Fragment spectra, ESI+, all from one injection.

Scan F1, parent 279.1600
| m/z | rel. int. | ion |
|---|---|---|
| 95.0852 | 24 | C7H11+ |
| 97.1012 | 12 | C7H13+ |
| 107.0849 | 15 | C8H11+ |
| 109.1009 | 59 | C8H13+ |
| 121.1008 | 31 | C9H13+ |
| 123.0800 | 31 | C8H11O+ |
| 123.1165 | 29 | C9H15+ |
| 125.0958 | 18 | C8H13O+ |
| 135.1166 | 15 | C10H15+ |
| 137.0958 | 19 | C9H13O+ |
| 137.1320 | 17 | C10H17+ |
| 139.1111 | 13 | C9H15O+ |
| 149.0228 | 63 | C8H5O3+ |
| 149.0593 | 57 | C9H9O2+ |
| 149.1321 | 13 | C11H17+ |
| 151.1118 | 15 | C10H15O+ |
| 151.1475 | 20 | C11H19+ |
| 163.1109 | 17 | C11H15O+ |
| 165.1633 | 16 | C12H21+ |
| 177.1261 | 15 | C12H17O+ |
| 219.1372 | 54 | C14H19O2+ loss of C2H4O2 |
| 221.1522 | 24 | C14H21O2+ loss of C2H2O2 |
| 243.1744 | 17 |  |
| 247.1310 | 13 | C15H19O3+ loss of CH4O |
| 261.1460 | 12 |  |
| 261.1847 | 69 |  |
| 261.2208 | 37 |  |
| 279.1570 | 100 | C16H23O4+ precursor |
Call: Best ion formula, uncertain: C16H23O4+. This scan alone may not settle the call. (p = 0.75). It comes off at 556 s.

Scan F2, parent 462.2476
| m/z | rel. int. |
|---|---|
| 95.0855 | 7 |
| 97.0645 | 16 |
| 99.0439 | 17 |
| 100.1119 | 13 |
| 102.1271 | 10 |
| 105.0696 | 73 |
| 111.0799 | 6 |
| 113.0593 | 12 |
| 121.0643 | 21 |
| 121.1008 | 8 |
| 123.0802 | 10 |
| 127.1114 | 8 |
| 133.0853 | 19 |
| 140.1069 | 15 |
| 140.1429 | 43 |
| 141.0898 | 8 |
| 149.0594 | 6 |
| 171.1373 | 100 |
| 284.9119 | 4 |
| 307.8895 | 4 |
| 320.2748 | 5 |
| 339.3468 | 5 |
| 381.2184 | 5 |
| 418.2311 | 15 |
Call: Formula candidates: C25H36NO7+ (score 0.52, explains 92%). If C25H36NO7+: fragments: 171.1373 C10H19O2+, 149.0594 C9H9O2+, 141.0898 C8H13O2+, 127.1114 C8H15O+, 123.0802 C8H11O+, 121.1008 C9H13+, 121.0643 C8H9O+, 113.0593 C6H9O2+, 111.0799 C7H11O+, 105.0696 C8H9+, 99.0439 C5H7O2+, 97.0645 C6H9O+, 95.0855 C7H11+. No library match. It comes off at 461 s.

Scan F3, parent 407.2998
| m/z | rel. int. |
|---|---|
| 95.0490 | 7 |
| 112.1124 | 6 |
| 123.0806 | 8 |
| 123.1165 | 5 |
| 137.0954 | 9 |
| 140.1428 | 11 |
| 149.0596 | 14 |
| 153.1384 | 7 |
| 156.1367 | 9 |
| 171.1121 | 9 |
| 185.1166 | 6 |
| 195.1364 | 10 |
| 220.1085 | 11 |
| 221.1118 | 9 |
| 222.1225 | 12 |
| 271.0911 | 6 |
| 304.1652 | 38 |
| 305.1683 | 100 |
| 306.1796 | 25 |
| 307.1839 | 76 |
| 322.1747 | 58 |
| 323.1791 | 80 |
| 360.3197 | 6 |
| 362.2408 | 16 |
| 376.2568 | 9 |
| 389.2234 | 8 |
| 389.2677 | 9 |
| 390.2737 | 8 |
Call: Best ion formula, uncertain: C22H39N4O3+. This scan alone may not settle the call. Some main peaks are unassigned, so the spectrum may be mixed. It comes off at 553 s.

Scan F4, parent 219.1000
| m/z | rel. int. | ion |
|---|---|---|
| 95.0490 | 1 | C6H7O+ |
| 96.0523 | 1 |  |
| 123.0801 | 1 | C8H11O+ loss of C5H4O2 |
| 135.0802 | 1 | C9H11O+ loss of C4H4O2 |
| 147.0803 | 1 | C10H11O+ loss of C3H4O2 |
| 148.0833 | 1 |  |
| 149.0593 | 8 | C9H9O2+ loss of C4H6O |
| 159.1166 | 1 |  |
| 161.0958 | 1 | C11H13O+ loss of C2H2O2 |
| 162.0993 | 1 |  |
| 163.0752 | 1 | C10H11O2+ loss of C3H4O |
| 173.0953 | 1 | C12H13O+ loss of CH2O2 |
| 175.1114 | 1 | C12H15O+ loss of CO2 |
| 176.0828 | 1 | C11H12O2+• |
| 176.1144 | 1 |  |
| 177.0905 | 2 | C11H13O2+ loss of C2H2O |
| 177.1269 | 1 |  |
| 187.0751 | 1 | C12H11O2+ loss of CH4O |
| 189.0540 | 1 | C11H9O3+ loss of C2H6 |
| 189.0907 | 3 | C12H13O2+ loss of CH2O |
| 190.0939 | 3 |  |
| 190.1299 | 1 |  |
| 191.0698 | 3 | C11H11O3+ loss of C2H4 |
| 191.1068 | 2 | C12H15O2+ loss of CO |
| 192.1013 | 1 |  |
| 201.1271 | 3 |  |
| 201.1627 | 1 |  |
| 219.1006 | 100 | C13H15O3+ precursor |
Call: C13H15O3+; most likely C13H14O3 as [M+H]+. No structure assigned. (p = 0.76). It comes off at 533 s.

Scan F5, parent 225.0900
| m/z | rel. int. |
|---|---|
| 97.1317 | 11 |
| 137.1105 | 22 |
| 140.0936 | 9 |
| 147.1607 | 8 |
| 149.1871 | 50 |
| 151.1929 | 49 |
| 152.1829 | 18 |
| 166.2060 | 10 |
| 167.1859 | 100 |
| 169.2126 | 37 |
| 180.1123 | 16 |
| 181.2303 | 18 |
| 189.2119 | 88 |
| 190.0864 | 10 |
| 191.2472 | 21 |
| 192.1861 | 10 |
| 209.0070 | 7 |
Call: The ion is C15H13O2+. This scan alone may not settle the call. Some main peaks are unassigned, so the spectrum may be mixed. It comes off at 581 s.

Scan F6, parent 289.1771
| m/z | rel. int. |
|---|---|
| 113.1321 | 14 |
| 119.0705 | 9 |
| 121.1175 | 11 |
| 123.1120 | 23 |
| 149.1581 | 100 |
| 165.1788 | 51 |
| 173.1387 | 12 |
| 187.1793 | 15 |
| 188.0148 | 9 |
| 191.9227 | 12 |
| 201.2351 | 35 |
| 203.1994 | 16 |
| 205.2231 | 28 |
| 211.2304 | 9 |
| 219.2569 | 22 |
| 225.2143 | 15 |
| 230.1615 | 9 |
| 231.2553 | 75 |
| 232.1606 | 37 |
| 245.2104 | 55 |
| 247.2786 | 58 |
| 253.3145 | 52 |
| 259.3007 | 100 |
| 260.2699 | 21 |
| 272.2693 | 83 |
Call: Low-mass fragments fit 173.1387 C7H17N4O+, 119.0705 C5H11O3+, 113.1321 C8H17+. Formula: undetermined. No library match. It comes off at 577 s.

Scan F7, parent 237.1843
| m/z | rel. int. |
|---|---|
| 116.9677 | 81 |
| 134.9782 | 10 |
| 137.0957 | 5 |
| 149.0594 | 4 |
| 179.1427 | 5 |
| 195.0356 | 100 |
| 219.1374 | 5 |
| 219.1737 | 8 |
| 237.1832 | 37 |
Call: C15H25O2+; most likely C15H24O2 as [M+H]+. No structure assigned. Some main peaks are unassigned, so the spectrum may be mixed. It comes off at 551 s.

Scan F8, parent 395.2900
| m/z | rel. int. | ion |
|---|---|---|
| 172.0646 | 19 |  |
| 221.1170 | 28 | C13H17O3+ |
| 223.1014 | 20 |  |
| 229.1158 | 20 |  |
| 291.1761 | 24 |  |
| 376.2486 | 24 |  |
| 378.2641 | 100 | C22H36NO4+ loss of NH3 |
Call: Best ion formula, uncertain: C22H39N2O4+. (p = 0.74). It comes off at 485 s.

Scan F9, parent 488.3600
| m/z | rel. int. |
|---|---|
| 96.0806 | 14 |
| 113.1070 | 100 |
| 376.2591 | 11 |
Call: Low-mass fragments fit 113.1070 C6H13N2+, 96.0806 C6H10N+. Formula: undetermined. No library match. It comes off at 518 s.

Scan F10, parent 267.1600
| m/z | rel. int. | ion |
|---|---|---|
| 109.1010 | 3 | C8H13+ |
| 119.0488 | 14 | C8H7O+ |
| 121.1008 | 3 | C9H13+ |
| 123.0801 | 3 | C8H11O+ |
| 123.1165 | 3 | C9H15+ |
| 135.0437 | 60 | C8H7O2+ |
| 137.0592 | 13 | C8H9O2+ |
| 149.0593 | 48 | C9H9O2+ |
| 151.0750 | 43 | C9H11O2+ |
| 169.0855 | 5 | C9H13O3+ loss of C6H10O |
| 221.1166 | 3 | C13H17O3+ loss of C2H6O |
| 249.1842 | 4 |  |
| 267.1580 | 100 | C15H23O4+ precursor |
Call: C15H23O4+; most likely C15H22O4 as [M+H]+. No structure assigned. (p = 0.72). It comes off at 523 s.

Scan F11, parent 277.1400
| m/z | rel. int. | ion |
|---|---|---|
| 123.0801 | 4 | C8H11O+ |
| 149.0229 | 100 | C8H5O3+ |
| 149.0595 | 5 | C9H9O2+ |
| 177.0903 | 5 | C11H13O2+ |
| 203.0695 | 6 | C12H11O3+ loss of C4H10O |
| 231.1373 | 5 | C15H19O2+ loss of CH2O2 |
| 259.1319 | 4 | C16H19O3+ loss of H2O |
| 259.1683 | 4 |  |
| 277.1421 | 16 | C16H21O4+ precursor |
Call: C16H21O4+; most likely C16H20O4 as [M+H]+. No structure assigned. (p = 0.74). It comes off at 529 s.

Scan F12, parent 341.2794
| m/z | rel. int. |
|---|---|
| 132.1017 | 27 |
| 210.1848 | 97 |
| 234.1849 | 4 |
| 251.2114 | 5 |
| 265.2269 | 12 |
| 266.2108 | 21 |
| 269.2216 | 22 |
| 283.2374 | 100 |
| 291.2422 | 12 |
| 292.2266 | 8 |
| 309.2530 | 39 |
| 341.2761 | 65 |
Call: Precursor loses CH4O to 309.2530. Formula candidates: C19H37N2O3+ (score 0.59, explains 93%). If right, neutral C19H36N2O3, [M+H]+. If C19H37N2O3+: fragments: 309.2530 C18H33N2O2+, 292.2266 C18H30NO2+, 291.2422 C18H31N2O+, 283.2374 C16H31N2O2+, 269.2216 C15H29N2O2+, 266.2108 C16H28NO2+, 265.2269 C16H29N2O+, 251.2114 C15H27N2O+, 210.1848 C13H24NO+, 132.1017 C6H14NO2+. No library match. It comes off at 564 s.

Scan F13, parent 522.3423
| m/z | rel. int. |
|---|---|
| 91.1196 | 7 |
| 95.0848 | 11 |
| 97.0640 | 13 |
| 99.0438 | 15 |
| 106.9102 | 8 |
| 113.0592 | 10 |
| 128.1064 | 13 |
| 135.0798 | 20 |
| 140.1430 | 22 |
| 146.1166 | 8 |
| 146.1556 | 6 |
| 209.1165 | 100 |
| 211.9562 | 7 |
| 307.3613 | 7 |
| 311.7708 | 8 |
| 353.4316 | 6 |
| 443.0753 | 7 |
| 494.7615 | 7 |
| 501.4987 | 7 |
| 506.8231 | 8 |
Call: Low-mass fragments fit 140.1430 C9H18N+, 95.0848 C7H11+. Formula candidates: C29H48NO7+ (score 0.25, explains 58%). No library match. It comes off at 541 s.

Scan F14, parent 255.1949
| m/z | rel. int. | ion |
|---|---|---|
| 95.0853 | 23 | C7H11+ |
| 107.0852 | 22 | C8H11+ |
| 109.1009 | 41 | C8H13+ |
| 121.1008 | 41 | C9H13+ |
| 123.1164 | 17 | C9H15+ |
| 125.0957 | 10 | C8H13O+ |
| 135.1163 | 15 | C10H15+ |
| 137.0956 | 94 | C9H13O+ |
| 139.1114 | 14 | C9H15O+ |
| 140.1428 | 15 |  |
| 149.1321 | 11 | C11H17+ |
| 151.1110 | 17 | C10H15O+ |
| 151.1477 | 13 | C11H19+ |
| 154.1585 | 23 |  |
| 167.1062 | 19 | C10H15O2+ loss of C5H12O |
| 191.1789 | 25 | C14H23+ loss of CH2O2 + H2O |
| 195.1163 | 13 |  |
| 195.1373 | 21 | C12H19O2+ loss of C3H8O |
| 195.1848 | 25 |  |
| 197.1725 | 12 |  |
| 199.0752 | 12 |  |
| 199.1106 | 12 |  |
| 201.1632 | 14 | C15H21+ loss of 3 H2O |
| 209.1893 | 100 | C14H25O+ loss of CH2O2 |
| 213.1261 | 12 |  |
| 219.1738 | 29 | C15H23O+ loss of 2 H2O |
| 227.1056 | 19 |  |
| 237.1840 | 92 | C15H25O2+ loss of H2O |
Call: C15H27O3+; most likely C15H26O3 as [M+H]+. No structure assigned. (p = 0.87). It comes off at 579 s.

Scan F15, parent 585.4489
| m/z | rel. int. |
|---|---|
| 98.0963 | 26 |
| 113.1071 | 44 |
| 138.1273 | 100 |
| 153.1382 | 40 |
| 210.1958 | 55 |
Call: Low-mass fragments fit 153.1382 C9H17N2+, 138.1273 C9H16N+, 113.1071 C6H13N2+, 98.0963 C6H12N+. Formula: undetermined. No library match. It comes off at 484 s.

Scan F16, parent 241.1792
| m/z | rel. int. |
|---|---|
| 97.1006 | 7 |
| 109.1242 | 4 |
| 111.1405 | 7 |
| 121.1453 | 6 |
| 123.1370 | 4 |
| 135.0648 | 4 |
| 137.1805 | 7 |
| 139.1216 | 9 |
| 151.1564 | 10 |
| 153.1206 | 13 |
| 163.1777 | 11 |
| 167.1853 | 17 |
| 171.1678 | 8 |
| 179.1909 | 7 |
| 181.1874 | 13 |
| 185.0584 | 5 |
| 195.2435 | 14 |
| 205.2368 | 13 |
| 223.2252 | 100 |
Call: The ion is C14H25O3+. This scan alone may not settle the call. Some main peaks are unassigned, so the spectrum may be mixed. It comes off at 550 s.

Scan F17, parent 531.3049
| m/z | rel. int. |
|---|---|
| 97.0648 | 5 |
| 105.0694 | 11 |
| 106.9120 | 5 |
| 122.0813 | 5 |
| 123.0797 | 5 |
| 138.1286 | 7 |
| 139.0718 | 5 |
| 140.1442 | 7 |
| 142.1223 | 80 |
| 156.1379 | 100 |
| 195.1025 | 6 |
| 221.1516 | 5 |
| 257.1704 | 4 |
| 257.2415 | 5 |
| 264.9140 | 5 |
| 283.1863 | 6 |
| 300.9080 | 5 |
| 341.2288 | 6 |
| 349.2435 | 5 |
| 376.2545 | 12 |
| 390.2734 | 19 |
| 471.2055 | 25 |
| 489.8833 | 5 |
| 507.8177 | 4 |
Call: Low-mass fragments fit 105.0694 C8H9+. Formula candidates: C29H43N2O7+ (score 0.08, explains 65%). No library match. It comes off at 575 s.

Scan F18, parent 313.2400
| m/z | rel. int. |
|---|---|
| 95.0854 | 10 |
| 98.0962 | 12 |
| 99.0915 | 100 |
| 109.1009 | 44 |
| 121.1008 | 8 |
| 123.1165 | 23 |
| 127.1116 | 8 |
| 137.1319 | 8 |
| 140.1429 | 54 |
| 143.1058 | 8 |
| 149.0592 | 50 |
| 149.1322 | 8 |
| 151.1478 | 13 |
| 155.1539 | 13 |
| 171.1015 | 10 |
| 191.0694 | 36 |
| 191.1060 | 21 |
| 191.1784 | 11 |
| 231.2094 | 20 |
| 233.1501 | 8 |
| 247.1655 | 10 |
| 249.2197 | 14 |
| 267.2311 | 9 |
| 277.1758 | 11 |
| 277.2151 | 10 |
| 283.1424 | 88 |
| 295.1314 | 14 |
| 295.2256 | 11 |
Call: Low-mass fragments fit 155.1539 C9H19N2+, 151.1478 C11H19+, 149.1322 C11H17+, 140.1429 C9H18N+, 137.1319 C10H17+, 123.1165 C9H15+, 121.1008 C9H13+, 109.1009 C8H13+, 99.0915 C5H11N2+, 98.0962 C6H12N+, 95.0854 C7H11+. Formula: undetermined. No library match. It comes off at 528 s.

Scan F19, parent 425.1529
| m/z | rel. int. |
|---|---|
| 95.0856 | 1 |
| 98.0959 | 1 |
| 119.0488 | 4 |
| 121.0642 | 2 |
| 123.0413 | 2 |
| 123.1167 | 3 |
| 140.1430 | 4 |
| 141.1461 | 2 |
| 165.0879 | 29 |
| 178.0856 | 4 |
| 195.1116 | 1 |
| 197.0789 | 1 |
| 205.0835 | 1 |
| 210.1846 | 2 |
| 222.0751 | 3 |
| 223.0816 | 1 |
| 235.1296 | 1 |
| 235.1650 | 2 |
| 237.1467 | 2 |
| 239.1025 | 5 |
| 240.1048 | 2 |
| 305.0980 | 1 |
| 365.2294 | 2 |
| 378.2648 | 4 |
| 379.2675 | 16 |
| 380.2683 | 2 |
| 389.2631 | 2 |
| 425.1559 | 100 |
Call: Low-mass fragments fit 140.1430 C9H18N+, 123.1167 C9H15+. Formula: undetermined. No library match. It comes off at 474 s.

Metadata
Organism: Homo sapiens
Mass spectrometer: LTQ Orbitrap Velos
Preparation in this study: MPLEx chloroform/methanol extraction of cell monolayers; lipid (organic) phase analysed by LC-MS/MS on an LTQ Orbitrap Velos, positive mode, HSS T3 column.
This injection: material: primary human airway epithelial cells; treatment: icMERS-CoV infection; time: 12 h; method: lipidomics LC-MS/MS positive mode, HSS T3 column, LTQ Orbitrap Velos
Dataset: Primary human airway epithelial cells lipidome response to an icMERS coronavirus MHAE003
